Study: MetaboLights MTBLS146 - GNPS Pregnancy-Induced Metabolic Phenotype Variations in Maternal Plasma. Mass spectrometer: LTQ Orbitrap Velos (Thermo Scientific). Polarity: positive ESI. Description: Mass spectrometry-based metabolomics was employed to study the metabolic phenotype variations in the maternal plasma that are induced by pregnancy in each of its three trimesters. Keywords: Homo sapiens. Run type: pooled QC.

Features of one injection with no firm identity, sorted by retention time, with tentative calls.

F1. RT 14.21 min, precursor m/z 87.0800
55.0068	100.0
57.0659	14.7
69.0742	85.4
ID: The ion is C5H11O+. A better scan would help confirm this. Much of the strong signal is not assigned to this ion.

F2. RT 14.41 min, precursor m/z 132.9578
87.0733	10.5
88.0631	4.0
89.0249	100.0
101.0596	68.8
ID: Likely inorganic or metal-containing ion. A better scan would help confirm this. (p = 0.66)

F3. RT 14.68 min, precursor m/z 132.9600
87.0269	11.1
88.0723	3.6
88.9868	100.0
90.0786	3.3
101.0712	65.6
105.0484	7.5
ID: Likely inorganic or metal-containing ion. A better scan would help confirm this. (p = 0.78)

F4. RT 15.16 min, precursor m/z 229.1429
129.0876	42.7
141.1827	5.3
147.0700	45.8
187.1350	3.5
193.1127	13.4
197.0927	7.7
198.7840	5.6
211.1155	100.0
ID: Ion formula probably C12H21O4+. A better scan would help confirm this. Much of the strong signal is not assigned to this ion.

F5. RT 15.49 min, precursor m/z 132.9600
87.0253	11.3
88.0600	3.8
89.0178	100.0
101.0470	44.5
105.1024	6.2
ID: Likely inorganic or metal-containing ion. A better scan would help confirm this. (p = 0.78)

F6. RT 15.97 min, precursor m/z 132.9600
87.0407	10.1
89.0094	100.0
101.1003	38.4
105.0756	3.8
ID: Likely inorganic or metal-containing ion. A better scan would help confirm this. (p = 0.78)

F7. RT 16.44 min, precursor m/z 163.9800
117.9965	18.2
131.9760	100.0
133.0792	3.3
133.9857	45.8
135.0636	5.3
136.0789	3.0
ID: Likely inorganic or metal-containing ion. A better scan would help confirm this. (p = 0.78)

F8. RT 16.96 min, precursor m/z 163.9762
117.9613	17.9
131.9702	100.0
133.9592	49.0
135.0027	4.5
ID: Likely inorganic or metal-containing ion. A better scan would help confirm this. (p = 0.65)

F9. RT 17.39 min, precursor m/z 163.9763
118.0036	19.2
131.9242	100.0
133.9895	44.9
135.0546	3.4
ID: Likely inorganic or metal-containing ion. A better scan would help confirm this. (p = 0.64)

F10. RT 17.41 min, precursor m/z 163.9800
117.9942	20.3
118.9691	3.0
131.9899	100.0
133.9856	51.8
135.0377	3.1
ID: Likely inorganic or metal-containing ion. A better scan would help confirm this. (p = 0.78)

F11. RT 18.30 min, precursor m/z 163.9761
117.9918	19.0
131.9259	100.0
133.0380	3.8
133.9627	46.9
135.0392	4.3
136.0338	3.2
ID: Likely inorganic or metal-containing ion. A better scan would help confirm this. (p = 0.66)

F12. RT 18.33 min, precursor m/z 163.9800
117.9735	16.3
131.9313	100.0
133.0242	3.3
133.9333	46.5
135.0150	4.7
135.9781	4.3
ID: Likely inorganic or metal-containing ion. A better scan would help confirm this. (p = 0.78)

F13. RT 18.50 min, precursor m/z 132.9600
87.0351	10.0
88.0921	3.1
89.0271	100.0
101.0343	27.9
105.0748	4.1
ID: Likely inorganic or metal-containing ion. A better scan would help confirm this. (p = 0.78)

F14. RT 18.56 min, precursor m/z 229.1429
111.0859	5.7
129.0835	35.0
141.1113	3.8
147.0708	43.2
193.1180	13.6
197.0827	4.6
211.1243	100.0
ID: Ion formula probably C12H21O4+. A better scan would help confirm this. Much of the strong signal is not assigned to this ion.

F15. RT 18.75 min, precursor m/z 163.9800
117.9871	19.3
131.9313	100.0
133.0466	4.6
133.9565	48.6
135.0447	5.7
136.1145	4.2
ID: Likely inorganic or metal-containing ion. A better scan would help confirm this. (p = 0.78)
